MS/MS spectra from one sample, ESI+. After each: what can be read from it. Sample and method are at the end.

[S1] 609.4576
trace (0-5%): 177.111 [C8H17O4+]
minor (5-20%): 133.085 [C6H13O3+] 609.455 [C32H65O10+ precursor]
major (20-50%): 284.266
dominant (50-100%): 283.263 [C18H35O2+]
Assignment: Likely CCCCCCCCCCCCCCCC(=O)OCCOCCOCCOCCOCCOCCOCCOCCO or a close isomer (C32H64O10, [M+H]+). Class: Fatty Acyls. Estimated probability 0.73. RT 443 s.
Candidates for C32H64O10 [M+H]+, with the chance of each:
- CCCCCCCCCCCCCCCC(=O)OCCOCCOCCOCCOCCOCCOCCOCCO: 0.73
- something else: 0.27

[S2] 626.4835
trace (0-5%): 89.061 177.112 [C8H17O4+] 541.010
minor (5-20%): 133.083 565.433 609.459 624.029
major (20-50%): 284.267 626.483 [C32H68NO10+ precursor]
dominant (50-100%): 283.263 [C18H35O2+] 623.031
Assignment: Tentative composition C32H68NO10+. This ion alone may not settle the call. Estimated probability 0.77. RT 443 s.

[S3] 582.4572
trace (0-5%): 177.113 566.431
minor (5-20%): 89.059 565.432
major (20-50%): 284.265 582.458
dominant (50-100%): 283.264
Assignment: Tentative composition C30H64NO9+. This ion alone may not settle the call. RT 444 s.

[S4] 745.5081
trace (0-5%): 309.279 [C20H37O2+] 310.280 463.252 [C22H39O10+] 483.366 [C28H51O6+] 742.553
dominant (50-100%): 745.508 [C38H74NaO12+ precursor]
Assignment: C38H74NaO12+; most likely C38H74O12 as [M+Na]+. No structure assigned. Class: Fatty Acyls. This scan alone may not settle the call. Estimated probability 0.89. RT 446 s.
Candidates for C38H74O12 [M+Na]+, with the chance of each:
- CCCCCCCCC=CCCCCCCCC(=O)OCCOCCOCCOCCOCCOCCOCCOCCOCCOCCO (in silico): 0.17
- something else: 0.83

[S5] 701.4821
trace (0-5%): 89.059 [C4H9O2+] 101.059 [C5H9O2+] 133.085 [C6H13O3+] 177.110 215.128 221.138 [C10H21O5+] 283.264 307.267 310.284 311.292 [C20H39O2+] 312.297 698.435 698.528 698.930 699.455 699.947
minor (5-20%): 309.278 [C20H37O2+]
dominant (50-100%): 701.480 [C36H70NaO11+ precursor]
Assignment: Tentative composition C36H70NaO11+. Estimated probability 0.67. RT 449 s.
Candidates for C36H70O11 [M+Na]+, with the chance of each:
- CCCCCCCCC=CCCCCCCCC(=O)OCCOCCOCCOCCOCCOCCOCCOCCOCCO: 0.53
- something else: 0.47

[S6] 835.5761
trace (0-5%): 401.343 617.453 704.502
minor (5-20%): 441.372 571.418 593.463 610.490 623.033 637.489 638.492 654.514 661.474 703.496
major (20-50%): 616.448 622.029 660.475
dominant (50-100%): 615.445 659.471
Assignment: Tentative composition C42H84NaO14+. This ion alone may not settle the call. RT 477 s.

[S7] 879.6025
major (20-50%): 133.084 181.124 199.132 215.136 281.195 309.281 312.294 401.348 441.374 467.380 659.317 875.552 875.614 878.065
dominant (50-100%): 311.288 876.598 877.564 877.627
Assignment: Tentative composition C44H88NaO15+. This ion alone may not settle the call. RT 477 s.

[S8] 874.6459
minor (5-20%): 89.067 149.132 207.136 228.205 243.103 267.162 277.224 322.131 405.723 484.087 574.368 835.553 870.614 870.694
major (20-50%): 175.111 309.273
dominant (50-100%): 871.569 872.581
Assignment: Tentative composition C44H92NO15+. This scan alone may not settle the call. Much of the strong signal is not assigned to this ion. RT 477 s.

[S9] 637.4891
minor (5-20%): 133.085 634.420 634.914 635.444 637.490 [C34H69O10+ precursor]
major (20-50%): 312.297
dominant (50-100%): 311.294 [C20H39O2+]
Assignment: Tentative composition C34H69O10+. This scan alone may not settle the call. Estimated probability 0.72. RT 478 s.
Candidates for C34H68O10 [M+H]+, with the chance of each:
- CCCCCCCCCCCCCCCCCC(=O)OCCOCCOCCOCCOCCOCCOCCOCCO: 0.25
- CC(C)CCCCCCCCCCCCCCC(=O)OCCOCCOCCOCCOCCOCCOCCOCCO: 0.03
- something else: 0.72

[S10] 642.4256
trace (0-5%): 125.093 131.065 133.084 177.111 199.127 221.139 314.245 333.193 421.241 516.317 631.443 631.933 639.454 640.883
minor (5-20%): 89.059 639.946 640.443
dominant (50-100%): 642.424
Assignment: Low-mass fragments fit 89.059 C4H9O2+. RT 480 s.

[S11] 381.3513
trace (0-5%): 85.099 107.084 [C8H11+] 117.068 131.087 160.118 187.147 [C14H19+] 207.212 213.161
minor (5-20%): 81.069 [C6H9+] 95.086 [C7H11+] 133.101 [C10H13+] 145.102 147.117 [C11H15+] 157.101 [C12H13+] 159.117 [C12H15+] 173.133 275.274
dominant (50-100%): 381.352 [C28H45+ precursor]
Assignment: Tentative composition C28H45+. Estimated probability 0.63. RT 480 s.

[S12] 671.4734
minor (5-20%): 97.101 [C7H13+] 153.088 189.111 [C9H17O4+] 228.131 245.136 416.235 485.369 668.413
major (20-50%): 125.096 [C8H13O+] 171.100 398.227 [C21H34O7+•] 484.373 653.462 [C37H65O9+ (loss of H2O)] 654.470 [C37H66O9+•]
dominant (50-100%): 227.127 [C12H19O4+] 397.221 [C21H33O7+] 415.231 [C21H35O8+] 483.368
Assignment: Tentative composition C37H67O10+. RT 481 s.

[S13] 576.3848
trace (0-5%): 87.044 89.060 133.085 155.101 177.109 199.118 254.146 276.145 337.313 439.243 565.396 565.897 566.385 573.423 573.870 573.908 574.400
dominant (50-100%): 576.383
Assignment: Low-mass fragments fit 89.060 C4H9O2+, 87.044 C4H7O2+. RT 483 s.

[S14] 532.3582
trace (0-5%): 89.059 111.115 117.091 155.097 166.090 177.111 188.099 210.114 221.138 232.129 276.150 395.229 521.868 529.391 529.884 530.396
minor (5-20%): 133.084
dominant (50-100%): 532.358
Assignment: Low-mass fragments fit 117.091 C6H13O2+, 89.059 C4H9O2+. RT 485 s.

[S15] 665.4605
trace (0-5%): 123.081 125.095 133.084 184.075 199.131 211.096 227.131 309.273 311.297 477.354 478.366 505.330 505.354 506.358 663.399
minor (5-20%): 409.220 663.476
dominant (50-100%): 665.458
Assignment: Tentative composition C36H66NaO9+. This spectrum alone may not be enough to confirm it. RT 486 s.

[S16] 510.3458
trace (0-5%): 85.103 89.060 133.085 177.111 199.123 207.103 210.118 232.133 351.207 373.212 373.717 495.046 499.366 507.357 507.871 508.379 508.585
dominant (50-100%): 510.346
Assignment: Tentative composition C25H54NO5P2+. This scan alone may not settle the call. RT 487 s.

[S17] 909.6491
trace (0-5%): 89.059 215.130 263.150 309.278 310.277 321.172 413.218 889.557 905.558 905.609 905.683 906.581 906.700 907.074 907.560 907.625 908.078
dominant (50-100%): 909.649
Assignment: Tentative composition C46H94NaO15+. This ion alone may not settle the call. RT 490 s.

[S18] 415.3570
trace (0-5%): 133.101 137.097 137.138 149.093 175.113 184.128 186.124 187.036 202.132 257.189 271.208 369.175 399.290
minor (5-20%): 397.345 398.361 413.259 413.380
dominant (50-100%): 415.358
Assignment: Mass differences fit H2O to 397.345. RT 491 s.

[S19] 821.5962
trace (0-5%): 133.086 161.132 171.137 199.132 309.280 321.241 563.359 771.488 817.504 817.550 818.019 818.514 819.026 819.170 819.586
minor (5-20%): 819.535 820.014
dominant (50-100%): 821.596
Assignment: Tentative composition C42H86NaO13+. This ion alone may not settle the call. RT 491 s.

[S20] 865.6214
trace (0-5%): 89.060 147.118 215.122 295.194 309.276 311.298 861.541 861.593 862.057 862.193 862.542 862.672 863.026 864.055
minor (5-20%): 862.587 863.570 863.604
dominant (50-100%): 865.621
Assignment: Tentative composition C44H90NaO14+. This ion alone may not settle the call. RT 492 s.

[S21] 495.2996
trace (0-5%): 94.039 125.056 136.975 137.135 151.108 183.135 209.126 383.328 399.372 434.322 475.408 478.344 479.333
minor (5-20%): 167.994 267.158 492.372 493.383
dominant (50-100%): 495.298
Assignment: Ion formula C29H45NaO3P+; adduct and structure open. This ion alone may not settle the call. RT 492 s.

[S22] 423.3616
minor (5-20%): 107.085 [C8H11+] 109.101 [C8H13+] 121.100 [C9H13+] 123.114 133.100 [C10H13+] 137.131 [C10H17+] 147.116 [C11H15+] 175.147 [C13H19+] 205.159 205.195 [C15H25+] 217.195 219.174 [C15H23O+] 231.210 [C17H27+] 313.250 [C22H33O+] 328.272 339.269
major (20-50%): 327.268
dominant (50-100%): 423.362 [C30H47O+ precursor]
Assignment: C30H47O+; most likely C30H46O as [M+H]+. No structure assigned. Estimated probability 0.84. RT 492 s.

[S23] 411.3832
trace (0-5%): 128.117 157.097 275.275 393.368 394.355 409.352
minor (5-20%): 85.098 110.103 147.117 267.263 395.365
major (20-50%): 127.111 [C8H15O+]
dominant (50-100%): 109.100 [C8H13+]
Assignment: C26H51O3+; most likely C26H50O3 as [M+H]+. No structure assigned. This scan alone may not settle the call. Estimated probability 0.73. RT 493 s.
Candidates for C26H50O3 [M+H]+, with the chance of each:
- 4-(oxolan-2-yl)butan-2-yl octadecanoate, CCCCCCCCCCCCCCCCCC(=O)OC(C)CCC1CCCO1: 0.13
- 6-(oxiran-2-yl)hexyl octadecanoate, CCCCCCCCCCCCCCCCCC(=O)OCCCCCCC1CO1: 0.04
- something else: 0.83

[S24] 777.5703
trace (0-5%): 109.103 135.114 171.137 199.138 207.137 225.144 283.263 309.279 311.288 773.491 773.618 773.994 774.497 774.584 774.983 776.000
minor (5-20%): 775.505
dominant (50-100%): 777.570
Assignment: Ion formula C40H82NaO12+; adduct and structure open. This ion alone may not settle the call. RT 493 s.

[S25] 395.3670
trace (0-5%): 85.100 [C6H13+] 119.086 [C9H11+] 157.099 185.130 213.166 255.212 287.274 289.287 [C21H37+]
minor (5-20%): 81.070 [C6H9+] 109.100 [C8H13+] 111.116 [C8H15+] 133.099 145.100 [C11H13+] 147.115 159.115 [C12H15+] 173.132 [C13H17+] 199.148
dominant (50-100%): 395.367 [C29H47+ precursor]
Assignment: Tentative composition C29H47+. Class: Steroids and steroid derivatives. Estimated probability 0.88. RT 493 s.
Candidates, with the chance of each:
- Ikshusterol, CCC(CCC(C)C1CCC2C3C(O)C=C4CC(O)CCC4(C)C3CCC12C)C(C)C as [M+H-2H2O]+: 0.19
- Stigmast-4-ene-3,6-diol, CCC(CCC(C)C1CCC2C3CC(O)C4=CC(O)CCC4(C)C3CCC12C)C(C)C as [M+H-2H2O]+: 0.04
- CCC(CCC(C)C1CCC2C3C=CC4=CC=CCC4(C)C3CCC12C)C(C)C as [M+H]+: 0.04
- something else: 0.73
